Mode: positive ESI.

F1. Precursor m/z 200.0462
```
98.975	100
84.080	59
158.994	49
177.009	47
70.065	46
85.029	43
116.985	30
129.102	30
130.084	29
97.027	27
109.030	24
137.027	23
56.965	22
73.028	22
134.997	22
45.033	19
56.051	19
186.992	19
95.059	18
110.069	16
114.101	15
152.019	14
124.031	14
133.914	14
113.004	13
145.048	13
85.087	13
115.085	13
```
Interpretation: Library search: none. Formula: undetermined. Low-mass fragments fit 95.059 C5H7N2+, 84.080 C5H10N+, 73.028 C3H5O2+, 70.065 C4H8N+, 45.033 C2H5O+. Possible markers: 84.080 (lysine or pipecolate immonium), 70.065 (proline immonium). Elutes at 47 s.

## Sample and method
MS platform: Xevo G2 Q-Tof
Run type: medium control
Project: Stachybotrys at
